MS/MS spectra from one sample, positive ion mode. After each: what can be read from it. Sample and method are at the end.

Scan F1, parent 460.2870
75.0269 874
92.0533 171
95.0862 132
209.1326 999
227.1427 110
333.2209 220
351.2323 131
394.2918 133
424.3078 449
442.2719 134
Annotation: Low-mass fragments fit 95.0862 C7H11+. RT = 5.3 min

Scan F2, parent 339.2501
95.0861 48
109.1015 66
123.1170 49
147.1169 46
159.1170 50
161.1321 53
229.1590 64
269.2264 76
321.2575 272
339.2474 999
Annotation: Low-mass fragments fit 123.1170 C9H15+, 109.1015 C8H13+, 95.0861 C7H11+. RT = 5.4 min

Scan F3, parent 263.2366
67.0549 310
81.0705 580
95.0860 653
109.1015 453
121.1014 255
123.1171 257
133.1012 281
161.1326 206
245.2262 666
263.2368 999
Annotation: Ion formula C18H31O+; adduct and structure open. Class: Fatty Acyls. Estimated probability 1.00. RT = 5.4 min.
Peaks: 67.0549 C5H7+ | 81.0705 C6H9+ | 95.0860 C7H11+ | 109.1015 C8H13+ | 121.1014 C9H13+ | 123.1171 C9H15+ | 133.1012 C10H13+ | 161.1326 C12H17+ | 245.2262 C18H29+ | 263.2368 C18H31O+ (precursor)

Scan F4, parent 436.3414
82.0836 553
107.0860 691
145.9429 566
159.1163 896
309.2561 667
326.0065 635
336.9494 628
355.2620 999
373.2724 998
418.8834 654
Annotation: Ion formula probably C26H46NO4+. RT = 5.4 min

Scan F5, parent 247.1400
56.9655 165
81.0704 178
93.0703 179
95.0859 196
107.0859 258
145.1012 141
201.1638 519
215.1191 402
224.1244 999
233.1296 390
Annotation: Ion formula probably C9H19N4O4+. This spectrum alone may not be enough to confirm it. Some main peaks are unassigned, so the spectrum may be mixed. RT = 5.4 min

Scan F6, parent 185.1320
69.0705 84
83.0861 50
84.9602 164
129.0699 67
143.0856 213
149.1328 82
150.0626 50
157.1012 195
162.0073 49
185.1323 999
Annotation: Ion formula probably C14H17+. Estimated probability 0.85. RT = 5.4 min.
Peaks: 69.0705 C5H9+ | 83.0861 C6H11+ | 129.0699 C10H9+ | 143.0856 C11H11+ | 157.1012 C12H13+ | 185.1323 C14H17+ (precursor)

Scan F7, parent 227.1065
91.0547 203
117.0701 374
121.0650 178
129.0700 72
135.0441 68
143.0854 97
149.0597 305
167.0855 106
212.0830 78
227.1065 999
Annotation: Tentatively Pinosylvin methyl ether, COc1cc(O)cc(C=Cc2ccccc2)c1 (C15H14O2, [M+H]+). Class: Stilbenes. Estimated probability 0.65. RT = 5.5 min.
Peaks: 91.0547 C7H7+ | 117.0701 C9H9+ | 121.0650 C8H9O+ | 129.0700 C10H9+ | 135.0441 C8H7O2+ | 143.0854 C11H11+ | 149.0597 C9H9O2+ | 167.0855 C13H11+ | 212.0830 C14H12O2+• | 227.1065 C15H15O2+ (precursor)
Candidates for C15H14O2 [M+H]+, with the chance of each: 65% Pinosylvin methyl ether, COc1cc(O)cc(C=Cc2ccccc2)c1 | 4% C=C1C(OC)=CC(=O)C1C=Cc1ccccc1 | 3% 5-methoxy-2-[(E)-2-phenylethenyl]phenol, COc1ccc(C=Cc2ccccc2)c(O)c1 | 28% something else

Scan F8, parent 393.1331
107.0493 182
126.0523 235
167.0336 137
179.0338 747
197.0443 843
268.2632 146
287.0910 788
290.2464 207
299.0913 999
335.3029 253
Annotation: Tentatively methylphelligrin A, COc1cc2c(c(O)c1Cc1ccccc1O)C(=O)CC(c1ccc(O)cc1)O2 or a related isomer (C23H20O6, [M+H]+). Class: Diarylheptanoids. Estimated probability 0.52. RT = 5.6 min.
Peaks: 107.0493 C7H7O+ | 167.0336 C8H7O4+ | 179.0338 C9H7O4+ | 197.0443 C9H9O5+ | 287.0910 C16H15O5+ | 299.0913 C17H15O5+
Candidates for C23H20O6 [M+H]+, with the chance of each: 17% COc1cc(O)c(Cc2ccccc2O)c(O)c1C(=O)C=Cc1ccc(O)cc1 | 14% methylphelligrin A, COc1cc2c(c(O)c1Cc1ccccc1O)C(=O)CC(c1ccc(O)cc1)O2 | 11% Methylphelligrin B, COc1cc(O)c2c(c1Cc1ccccc1O)OC(c1ccc(O)cc1)CC2=O | 10% COc1cc(O)c(Cc2ccccc2O)c2c1C(=O)CC(c1ccc(O)cc1)O2 (in silico) | 48% something else

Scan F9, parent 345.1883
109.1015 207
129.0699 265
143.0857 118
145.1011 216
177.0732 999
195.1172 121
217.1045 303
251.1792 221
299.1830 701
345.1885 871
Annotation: C21H29O2S+; most likely C21H28O2S as [M+H]+. No structure assigned. Class: Prenol lipids. Estimated probability 0.88. RT = 5.6 min.
Peaks: 109.1015 C8H13+ | 129.0699 C10H9+ | 143.0857 C11H11+ | 145.1011 C11H13+ | 177.0732 C11H13S+ | 195.1172 C15H15+ | 217.1045 C14H17S+ | 251.1792 C19H23+ | 299.1830 C20H27S+ | 345.1885 C21H29O2S+ (precursor)

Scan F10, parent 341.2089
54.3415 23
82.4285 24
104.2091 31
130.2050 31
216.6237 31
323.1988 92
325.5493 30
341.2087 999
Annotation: Ion formula probably C20H30NaO3+. A better scan would help confirm this. RT = 5.6 min

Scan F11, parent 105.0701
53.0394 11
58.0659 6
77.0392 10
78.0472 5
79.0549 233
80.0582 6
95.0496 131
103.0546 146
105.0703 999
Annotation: Ion formula C8H9+; adduct and structure open. RT = 5.7 min

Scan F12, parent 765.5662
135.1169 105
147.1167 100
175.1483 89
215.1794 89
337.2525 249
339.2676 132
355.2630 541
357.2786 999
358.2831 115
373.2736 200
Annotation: Tentatively CC(CCC(=O)OC1CCC2(C)C(C1)CC(O)C1C2CCC2(C)C(C(C)CCC(=O)O)CCC12)C1CCC2C3C(=O)CC4CC(O)CCC4(C)C3CCC12C or a related isomer (C48H76O7, [M+H]+). Class: Steroids and steroid derivatives. A better scan would help confirm this. Estimated probability 0.51. RT = 5.8 min.
Peaks: 135.1169 C10H15+ | 147.1167 C11H15+ | 175.1483 C13H19+ | 215.1794 C16H23+ | 337.2525 C24H33O+ | 339.2676 C24H35O+ | 355.2630 C24H35O2+ | 357.2786 C24H37O2+ | 373.2736 C24H37O3+
Candidates, with the chance of each: 22% CC(CCC(=O)OC1CCC2(C)C(C1)CC(O)C1C2CCC2(C)C(C(C)CCC(=O)O)CCC12)C1CCC2C3C(=O)CC4CC(O)CCC4(C)C3CCC12C as [M+H]+ | 7% CC(CCC(=O)O)C1CCC2C3C(O)CC4CC(OC(=O)CCC(C)C5CCC6C7C(O)CC8CC(O)CCC8(C)C7CC(O)C56C)CCC4(C)C3CCC12C as [M+H-H2O]+ | 4% CC(CCC(=O)OC1CCC2(C)C(CCC3C2CC(O)C2(C)C(C(C)CCC(=O)O)CCC32)C1)C1CCC2C3CCC4CC(O)CCC4(C)C3CC(=O)C12C as [M+H]+ | 67% something else

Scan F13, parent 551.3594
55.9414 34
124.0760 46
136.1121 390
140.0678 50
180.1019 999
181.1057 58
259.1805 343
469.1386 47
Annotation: Low-mass fragments fit 136.1121 C9H14N+. Formula candidates: C32H47N4O4+ 0.10. RT = 5.8 min

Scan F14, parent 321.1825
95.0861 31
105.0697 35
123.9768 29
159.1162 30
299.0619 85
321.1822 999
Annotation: Ion formula probably C20H26NaO2+. RT = 5.9 min

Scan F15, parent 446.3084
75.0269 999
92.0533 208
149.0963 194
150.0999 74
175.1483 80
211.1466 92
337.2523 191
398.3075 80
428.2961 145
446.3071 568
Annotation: Ion formula probably C27H44NO2S+. Estimated probability 0.51. RT = 6.0 min.
Peaks: 75.0269 C3H7S+ | 92.0533 C3H10NS+ | 149.0963 C10H13O+ | 175.1483 C13H19+ | 337.2523 C24H33O+ | 446.3071 C27H44NO2S+ (precursor)
Candidates for C27H45NO3S [M+H-H2O]+, with the chance of each: 13% CSCCNC(=O)CCC(C)C1CCC2C3C(O)CC4CC(=O)CCC4(C)C3CCC12C (in silico) | 87% something else

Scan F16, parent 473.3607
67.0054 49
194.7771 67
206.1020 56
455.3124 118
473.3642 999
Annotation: Ion formula C30H49O4+; adduct and structure open. A better scan would help confirm this. RT = 6.1 min

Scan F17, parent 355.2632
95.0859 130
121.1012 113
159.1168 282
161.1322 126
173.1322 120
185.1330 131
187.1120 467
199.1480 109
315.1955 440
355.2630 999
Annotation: C24H35O2+; most likely C24H38O4 as [M+H-2H2O]+. No structure assigned. Class: Steroids and steroid derivatives. Estimated probability 0.87. RT = 6.1 min.
Peaks: 95.0859 C7H11+ | 121.1012 C9H13+ | 159.1168 C12H15+ | 161.1322 C12H17+ | 173.1322 C13H17+ | 185.1330 C14H17+ | 187.1120 C13H15O+ | 199.1480 C15H19+ | 355.2630 C24H35O2+ (precursor)

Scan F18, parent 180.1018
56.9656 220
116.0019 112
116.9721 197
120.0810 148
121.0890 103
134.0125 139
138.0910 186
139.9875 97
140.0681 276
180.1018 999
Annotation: Ion formula probably C10H14NO2+. RT = 6.1 min

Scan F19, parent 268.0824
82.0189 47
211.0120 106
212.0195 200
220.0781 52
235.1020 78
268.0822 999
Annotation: Mass differences fit CH4S to 220.0781, C4H8 to 212.0195. Formula candidates: C13H18NOS2+ 0.24. RT = 6.1 min

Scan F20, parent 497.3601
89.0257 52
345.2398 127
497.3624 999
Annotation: Ion formula probably C30H50NaO4+. A better scan would help confirm this. Estimated probability 0.71. RT = 6.2 min.
Peaks: 345.2398 C20H34NaO3+ | 497.3624 C30H50NaO4+ (precursor)

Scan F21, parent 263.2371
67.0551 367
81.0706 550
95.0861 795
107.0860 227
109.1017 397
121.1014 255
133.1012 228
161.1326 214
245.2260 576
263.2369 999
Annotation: Ion formula C18H31O+; adduct and structure open. Class: Fatty Acyls. Estimated probability 1.00. RT = 6.2 min.
Peaks: 67.0551 C5H7+ | 81.0706 C6H9+ | 95.0861 C7H11+ | 107.0860 C8H11+ | 109.1017 C8H13+ | 121.1014 C9H13+ | 133.1012 C10H13+ | 161.1326 C12H17+ | 245.2260 C18H29+ | 263.2369 C18H31O+ (precursor)

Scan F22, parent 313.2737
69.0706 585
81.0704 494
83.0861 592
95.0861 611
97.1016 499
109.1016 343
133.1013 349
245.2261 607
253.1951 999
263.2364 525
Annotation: Ion formula C19H37O3+; adduct and structure open. Estimated probability 1.00. RT = 6.2 min.
Peaks: 69.0706 C5H9+ | 81.0704 C6H9+ | 83.0861 C6H11+ | 95.0861 C7H11+ | 97.1016 C7H13+ | 109.1016 C8H13+ | 133.1013 C10H13+ | 245.2261 C18H29+ | 263.2364 C18H31O+

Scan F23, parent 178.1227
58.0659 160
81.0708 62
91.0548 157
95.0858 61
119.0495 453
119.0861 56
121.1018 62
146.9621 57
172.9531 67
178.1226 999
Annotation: C11H16NO+; most likely C11H16NO as [M]+. No structure assigned. Estimated probability 0.83. RT = 6.3 min.
Peaks: 58.0659 C3H8N+ | 81.0708 C6H9+ | 91.0548 C7H7+ | 95.0858 C7H11+ | 119.0495 C8H7O+ | 119.0861 C9H11+ | 121.1018 C9H13+ | 178.1226 C11H16NO+ (precursor)
Candidates for C11H16NO [M]+, with the chance of each: 35% (2-formylphenyl)methyl-trimethylazanium, C[N+](C)(C)Cc1ccccc1C=O | 14% trimethyl(phenacyl)azanium, C[N+](C)(C)CC(=O)c1ccccc1 | 12% (3-formylphenyl)methyl-trimethylazanium, C[N+](C)(C)Cc1cccc(C=O)c1 | 10% (4-formylphenyl)methyl-trimethylazanium, C[N+](C)(C)Cc1ccc(C=O)cc1 | 29% something else

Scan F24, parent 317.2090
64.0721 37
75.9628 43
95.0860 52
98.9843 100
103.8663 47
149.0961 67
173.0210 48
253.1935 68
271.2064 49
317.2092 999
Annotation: Ion formula probably C18H30NaO3+. Estimated probability 0.62. RT = 6.4 min.
Peaks: 95.0860 C7H11+ | 149.0961 C10H13O+ | 317.2092 C18H30NaO3+ (precursor)

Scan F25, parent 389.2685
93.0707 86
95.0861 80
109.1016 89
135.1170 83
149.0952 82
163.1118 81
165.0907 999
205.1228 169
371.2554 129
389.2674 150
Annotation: C24H37O4+; most likely C24H36O4 as [M+H]+. No structure assigned. Estimated probability 0.80. RT = 6.4 min.
Peaks: 93.0707 C7H9+ | 95.0861 C7H11+ | 109.1016 C8H13+ | 135.1170 C10H15+ | 163.1118 C11H15O+ | 165.0907 C10H13O2+ | 205.1228 C13H17O2+ | 389.2674 C24H37O4+ (precursor)
Candidates for C24H36O4 [M+H]+, with the chance of each: 12% CC(=CCCC(C)CCCC1(C)CCc2c(C)c(O)c(C)c(C)c2O1)C(=O)O (in silico) | 88% something else

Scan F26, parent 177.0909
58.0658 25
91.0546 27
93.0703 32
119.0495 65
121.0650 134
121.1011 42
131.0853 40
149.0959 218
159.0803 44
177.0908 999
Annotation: C11H13O2+; most likely C11H12O2 as [M+H]+. No structure assigned. Estimated probability 0.71. RT = 6.5 min.
Peaks: 91.0546 C7H7+ | 93.0703 C7H9+ | 119.0495 C8H7O+ | 121.0650 C8H9O+ | 121.1011 C9H13+ | 131.0853 C10H11+ | 149.0959 C10H13O+ | 159.0803 C11H11O+ | 177.0908 C11H13O2+ (precursor)

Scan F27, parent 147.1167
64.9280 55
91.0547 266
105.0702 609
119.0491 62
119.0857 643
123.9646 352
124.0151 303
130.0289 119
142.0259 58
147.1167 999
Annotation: Ion formula probably C11H15+. A better scan would help confirm this. Estimated probability 0.87. RT = 6.5 min.
Peaks: 91.0547 C7H7+ | 105.0702 C8H9+ | 119.0857 C9H11+ | 147.1167 C11H15+ (precursor)

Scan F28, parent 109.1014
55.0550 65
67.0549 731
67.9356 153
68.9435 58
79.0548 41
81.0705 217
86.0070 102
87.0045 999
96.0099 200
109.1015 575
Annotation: Ion formula C8H13+; adduct and structure open. RT = 6.6 min

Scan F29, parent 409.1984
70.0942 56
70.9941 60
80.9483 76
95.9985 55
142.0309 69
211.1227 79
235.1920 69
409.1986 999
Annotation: Ion formula probably C23H30NaO5+. A better scan would help confirm this. RT = 6.6 min

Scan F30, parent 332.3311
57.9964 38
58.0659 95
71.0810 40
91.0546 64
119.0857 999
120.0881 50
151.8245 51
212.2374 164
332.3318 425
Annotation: [M]+ of C23H42N; probably dodecyl-[(4-ethylphenyl)methyl]-dimethylazanium, CCCCCCCCCCCC[N+](C)(C)Cc1ccc(CC)cc1 or a near isomer. Class: Benzene and substituted derivatives. Estimated probability 0.72. RT = 6.6 min.
Peaks: 58.0659 C3H8N+ | 91.0546 C7H7+ | 119.0857 C9H11+ | 212.2374 C14H30N+ | 332.3318 C23H42N+ (precursor)
Candidates for C23H42N [M]+, with the chance of each: 72% dodecyl-[(4-ethylphenyl)methyl]-dimethylazanium, CCCCCCCCCCCC[N+](C)(C)Cc1ccc(CC)cc1 | 28% something else

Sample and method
Source: Rattus norvegicus
Instrument: Q Exactive
Extract: methanol-water methanol-water (1:1)
Strain: Sprague Dawley
Latitude and longitude as deposited: 42.06 N, 87.67 W
Treatment: control diet
Material: feces
Time: time point 2
Method: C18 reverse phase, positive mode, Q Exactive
Project: ONR Primary - Stool and Plasma
